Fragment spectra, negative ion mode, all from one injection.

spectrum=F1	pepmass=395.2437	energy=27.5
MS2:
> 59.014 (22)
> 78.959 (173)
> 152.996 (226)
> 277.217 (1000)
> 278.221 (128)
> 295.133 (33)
Tentative composition C22H35O6-. Confidence 0.78.
Fragment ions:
  277.217 = C18H29O2-

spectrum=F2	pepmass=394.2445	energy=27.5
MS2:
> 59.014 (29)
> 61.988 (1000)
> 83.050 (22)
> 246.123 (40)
Tentative composition C18H36NO8-. Confidence 0.81.

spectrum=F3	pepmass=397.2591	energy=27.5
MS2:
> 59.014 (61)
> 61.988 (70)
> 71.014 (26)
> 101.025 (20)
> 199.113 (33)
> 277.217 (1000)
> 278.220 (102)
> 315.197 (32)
A weak lead: MG 18:3, C21H36O4, [M+HCOO]-. Confidence 0.54.
Fragment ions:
  59.014 = C2H3O2-
  277.217 = C18H29O2-

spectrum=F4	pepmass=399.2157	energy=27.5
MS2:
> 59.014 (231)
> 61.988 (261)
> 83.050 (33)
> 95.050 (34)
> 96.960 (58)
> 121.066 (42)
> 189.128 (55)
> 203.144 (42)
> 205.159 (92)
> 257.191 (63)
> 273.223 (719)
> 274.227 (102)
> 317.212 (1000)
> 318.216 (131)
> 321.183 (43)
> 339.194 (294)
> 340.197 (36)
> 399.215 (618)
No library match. Formula: undetermined. Precursor loses C2H4O2 to 339.194. Fragments with one fitting formula: 59.014 C2H3O2-.

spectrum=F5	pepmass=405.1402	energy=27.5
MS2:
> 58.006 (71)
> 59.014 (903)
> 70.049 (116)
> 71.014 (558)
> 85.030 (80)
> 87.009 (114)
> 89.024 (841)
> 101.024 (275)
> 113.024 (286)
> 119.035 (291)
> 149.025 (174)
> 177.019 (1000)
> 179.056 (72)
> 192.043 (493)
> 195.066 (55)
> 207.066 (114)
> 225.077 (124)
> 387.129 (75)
[M-H]- of C17H26O11; a weak lead is COc1cc(C(O)C(O)COC2OC(CO)C(O)C(O)C2O)cc(OC)c1O or something close to it. Confidence 0.51.
Fragment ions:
  59.014 = C2H3O2-
  71.014 = C3H3O2-
  85.030 = C4H5O2-
  87.009 = C3H3O3-
  89.024 = C3H5O3-
  101.024 = C4H5O3-
  113.024 = C5H5O3-
  119.035 = C4H7O4-
  149.025 = C8H5O3-
  177.019 = C9H5O4-
  179.056 = C6H11O6-
  192.043 = C10H8O4-•
  207.066 = C11H11O4-
  225.077 = C11H13O5-
Ranked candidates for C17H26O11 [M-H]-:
  COc1cc(C(O)C(O)COC2OC(CO)C(O)C(O)C2O)cc(OC)c1O (0.16)
  other (0.84)

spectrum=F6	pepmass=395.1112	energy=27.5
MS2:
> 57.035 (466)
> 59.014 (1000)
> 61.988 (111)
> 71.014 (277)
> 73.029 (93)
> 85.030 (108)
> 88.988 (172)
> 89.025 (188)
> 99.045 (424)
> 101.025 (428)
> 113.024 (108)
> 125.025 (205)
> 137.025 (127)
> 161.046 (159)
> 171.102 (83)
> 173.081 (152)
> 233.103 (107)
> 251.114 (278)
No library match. Formula: undetermined. Fragments with one fitting formula: 125.025 C6H5O3-, 101.025 C4H5O3-, 99.045 C5H7O2-, 89.025 C3H5O3-, 85.030 C4H5O2-, 73.029 C3H5O2-, 71.014 C3H3O2-, 59.014 C2H3O2-, 57.035 C3H5O-.

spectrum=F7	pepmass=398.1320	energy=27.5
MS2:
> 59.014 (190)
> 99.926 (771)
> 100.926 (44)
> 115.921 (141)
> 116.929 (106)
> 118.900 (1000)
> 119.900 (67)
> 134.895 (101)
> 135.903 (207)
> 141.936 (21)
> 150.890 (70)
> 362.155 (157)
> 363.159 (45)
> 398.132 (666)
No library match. Formula: undetermined. Precursor loses HCl to 362.155. Fragments with one fitting formula: 59.014 C2H3O2-.

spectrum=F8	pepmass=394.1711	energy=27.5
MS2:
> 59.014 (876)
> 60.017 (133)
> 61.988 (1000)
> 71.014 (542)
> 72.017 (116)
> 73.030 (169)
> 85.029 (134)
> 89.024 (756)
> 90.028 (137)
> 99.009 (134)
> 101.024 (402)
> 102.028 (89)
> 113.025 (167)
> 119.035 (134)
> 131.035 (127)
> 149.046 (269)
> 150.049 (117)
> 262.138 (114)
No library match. Formula candidates: C16H28NO10- (score 0.54, explains 78%). If C16H28NO10-: peaks explained: 149.046 C5H9O5-, 131.035 C5H7O4-, 119.035 C4H7O4-, 113.025 C5H5O3-, 101.024 C4H5O3-, 99.009 C4H3O3-, 89.024 C3H5O3-, 85.029 C4H5O2-, 73.030 C3H5O2-, 71.014 C3H3O2-, 59.014 C2H3O2-.

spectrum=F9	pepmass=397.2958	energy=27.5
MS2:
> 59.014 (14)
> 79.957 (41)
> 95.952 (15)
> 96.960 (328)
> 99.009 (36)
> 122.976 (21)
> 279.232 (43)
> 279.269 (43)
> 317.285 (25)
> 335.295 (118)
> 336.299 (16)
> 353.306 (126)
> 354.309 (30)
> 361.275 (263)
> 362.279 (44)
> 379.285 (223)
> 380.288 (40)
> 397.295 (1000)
Likely formula C23H42O5 ([M-H]-, ion C23H41O5-).

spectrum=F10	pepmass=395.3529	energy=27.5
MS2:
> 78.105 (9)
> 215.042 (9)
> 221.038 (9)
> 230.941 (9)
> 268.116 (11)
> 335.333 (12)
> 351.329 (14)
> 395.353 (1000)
Tentative composition C25H47O3-.

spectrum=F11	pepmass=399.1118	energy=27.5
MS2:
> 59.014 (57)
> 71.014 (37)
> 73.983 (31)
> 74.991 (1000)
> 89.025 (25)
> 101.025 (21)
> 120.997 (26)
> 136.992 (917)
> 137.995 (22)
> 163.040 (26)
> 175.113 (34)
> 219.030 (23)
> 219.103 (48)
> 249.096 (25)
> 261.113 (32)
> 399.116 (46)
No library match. Formula candidates: C18H23O8S- (score 0.87, explains 91%). If right, neutral C18H24O8S, [M-H]-. If C18H23O8S-: fragments: 219.103 C13H15O3-, 136.992 C3H5O4S-, 74.991 C2H3OS-, 59.014 C2H3O2-.

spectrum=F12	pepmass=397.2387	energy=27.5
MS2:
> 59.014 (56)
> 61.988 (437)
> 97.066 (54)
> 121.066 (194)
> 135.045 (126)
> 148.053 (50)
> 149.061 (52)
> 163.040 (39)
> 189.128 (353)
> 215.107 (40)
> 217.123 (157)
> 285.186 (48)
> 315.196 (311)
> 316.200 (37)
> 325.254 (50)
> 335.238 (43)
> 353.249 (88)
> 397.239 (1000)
Composition C25H33O4-; not identified further. Confidence 0.98.
Fragment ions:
  59.014 = C2H3O2-
  97.066 = C6H9O-
  121.066 = C8H9O-
  135.045 = C8H7O2-
  148.053 = C9H8O2-•
  149.061 = C9H9O2-
  163.040 = C9H7O3-
  189.128 = C13H17O-
  217.123 = C14H17O2-
  285.186 = C19H25O2-
  325.254 = C23H33O- (C2O3 lost)
  335.238 = C24H31O- (CH2O3 lost)
  353.249 = C24H33O2- (CO2 lost)
  397.239 = precursor

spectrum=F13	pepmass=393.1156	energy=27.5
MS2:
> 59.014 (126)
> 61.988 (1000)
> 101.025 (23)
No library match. Formula candidates: C14H21N2O11- (score 0.76, explains 76%). Fragments with one fitting formula: 59.014 C2H3O2-.

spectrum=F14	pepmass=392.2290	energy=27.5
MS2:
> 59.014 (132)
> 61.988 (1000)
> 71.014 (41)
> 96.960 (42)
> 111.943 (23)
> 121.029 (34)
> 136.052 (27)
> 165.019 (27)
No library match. Formula candidates: C18H34NO8- (score 0.85, explains 64%). If C18H34NO8-: fragments: 71.014 C3H3O2-, 59.014 C2H3O2-.

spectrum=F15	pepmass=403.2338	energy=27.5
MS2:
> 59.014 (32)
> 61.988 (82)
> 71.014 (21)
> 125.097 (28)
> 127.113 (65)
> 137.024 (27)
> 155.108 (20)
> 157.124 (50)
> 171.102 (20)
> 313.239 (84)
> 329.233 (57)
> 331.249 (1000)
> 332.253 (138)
Tentative composition C20H35O8-. Confidence 0.79.
Fragment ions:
  127.113 = C8H15O-
  157.124 = C9H17O2-
  313.239 = C18H33O4- (C2H2O4 lost)
  329.233 = C18H33O5- (C2H2O3 lost)
  331.249 = C18H35O5- (C2O3 lost)

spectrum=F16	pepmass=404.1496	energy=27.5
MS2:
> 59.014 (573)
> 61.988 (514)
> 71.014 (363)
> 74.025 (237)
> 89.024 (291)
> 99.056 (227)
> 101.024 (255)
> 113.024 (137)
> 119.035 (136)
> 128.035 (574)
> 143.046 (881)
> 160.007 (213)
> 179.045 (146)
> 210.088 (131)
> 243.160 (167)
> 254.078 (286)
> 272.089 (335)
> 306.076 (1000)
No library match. Formula candidates: C16H26N3O7S- (score 0.62, explains 89%). If C16H26N3O7S-: assigned ions: 306.076 C10H16N3O6S-, 272.089 C10H14N3O6-, 254.078 C10H12N3O5-, 243.160 C13H23O4-, 210.088 C9H12N3O3-, 160.007 C5H6NO3S-, 143.046 C5H7N2O3-, 128.035 C5H6NO3-, 119.035 C4H7O4-, 113.024 C5H5O3-, 101.024 C4H5O3-, 99.056 C4H7N2O-, 89.024 C3H5O3-, 74.025 C2H4NO2-, 71.014 C3H3O2-, 59.014 C2H3O2-.

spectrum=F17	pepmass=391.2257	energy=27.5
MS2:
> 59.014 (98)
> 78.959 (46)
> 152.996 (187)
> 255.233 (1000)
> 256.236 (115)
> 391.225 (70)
Likely formula C19H37O6P ([M-H]-, ion C19H36O6P-). Class: Glycerophospholipids. Confidence 0.83.
Fragment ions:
  59.014 = C2H3O2-
  78.959 = O3P-
  152.996 = C3H6O5P-
  255.233 = C16H31O2-
  391.225 = precursor
Ranked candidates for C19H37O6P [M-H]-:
  CPA(16:0/0:0), CCCCCCCCCCCCCCCC(=O)OCC1COP(=O)(O)O1 (0.48)
  other (0.52)

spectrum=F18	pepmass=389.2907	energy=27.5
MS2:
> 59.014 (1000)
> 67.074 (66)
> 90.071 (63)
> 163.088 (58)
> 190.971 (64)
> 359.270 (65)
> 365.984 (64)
Tentative composition C21H41O6-. Confidence 0.74.
Fragment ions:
  59.014 = C2H3O2-

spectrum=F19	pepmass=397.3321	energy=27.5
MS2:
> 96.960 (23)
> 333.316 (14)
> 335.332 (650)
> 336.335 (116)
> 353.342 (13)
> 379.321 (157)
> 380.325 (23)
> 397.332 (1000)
Composition C24H45O4-; not identified further.

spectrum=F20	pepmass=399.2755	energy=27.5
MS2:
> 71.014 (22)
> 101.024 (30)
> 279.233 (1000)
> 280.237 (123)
Tentative composition C22H39O6-. Confidence 0.77.
Fragment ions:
  279.233 = C18H31O2-

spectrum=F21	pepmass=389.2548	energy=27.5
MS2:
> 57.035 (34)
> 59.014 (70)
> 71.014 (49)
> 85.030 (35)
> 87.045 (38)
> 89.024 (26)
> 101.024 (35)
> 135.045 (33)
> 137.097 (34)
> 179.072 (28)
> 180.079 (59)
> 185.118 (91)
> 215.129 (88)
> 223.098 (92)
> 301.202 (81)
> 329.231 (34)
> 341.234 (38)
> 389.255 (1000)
Composition C20H37O7-; not identified further. Confidence 1.00.
Fragment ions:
  57.035 = C3H5O-
  59.014 = C2H3O2-
  71.014 = C3H3O2-
  85.030 = C4H5O2-
  87.045 = C4H7O2-
  89.024 = C3H5O3-
  101.024 = C4H5O3-
  135.045 = C8H7O2-
  137.097 = C9H13O-
  179.072 = C10H11O3-
  180.079 = C10H12O3-•
  185.118 = C10H17O3-
  215.129 = C11H19O4-
  301.202 = C16H29O5- (C4H8O2 lost)
  341.234 = C19H33O5- (CH4O2 lost)
  389.255 = precursor

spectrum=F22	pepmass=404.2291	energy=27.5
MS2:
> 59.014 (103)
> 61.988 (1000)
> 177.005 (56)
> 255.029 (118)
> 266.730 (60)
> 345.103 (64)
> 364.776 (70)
Tentative composition C19H34NO8-. Confidence 0.53.
Fragment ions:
  59.014 = C2H3O2-
  177.005 = C5H5O7-

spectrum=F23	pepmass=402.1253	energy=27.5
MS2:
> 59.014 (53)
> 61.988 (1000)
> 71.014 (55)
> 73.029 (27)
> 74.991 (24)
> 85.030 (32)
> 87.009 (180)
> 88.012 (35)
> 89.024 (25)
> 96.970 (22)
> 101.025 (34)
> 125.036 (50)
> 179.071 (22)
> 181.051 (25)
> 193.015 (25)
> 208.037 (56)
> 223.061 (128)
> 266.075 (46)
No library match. Formula: undetermined. Fragments with one fitting formula: 87.009 C3H3O3-, 71.014 C3H3O2-, 59.014 C2H3O2-.

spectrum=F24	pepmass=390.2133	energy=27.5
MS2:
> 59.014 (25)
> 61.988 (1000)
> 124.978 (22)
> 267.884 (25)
Tentative composition C18H32NO8-. Confidence 0.89.

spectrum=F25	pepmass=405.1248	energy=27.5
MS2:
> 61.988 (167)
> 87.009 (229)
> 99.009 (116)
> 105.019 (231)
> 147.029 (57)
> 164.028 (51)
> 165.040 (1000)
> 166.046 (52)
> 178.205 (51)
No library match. Formula: undetermined. Fragments with one fitting formula: 105.019 C3H5O4-, 99.009 C4H3O3-, 87.009 C3H3O3-.

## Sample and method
Species named by the depositors: Laurus nobilis
Instrument: Q Exactive
Title: Reference metabolome of Laurus nobilis, several tissues, redundant spectra removed
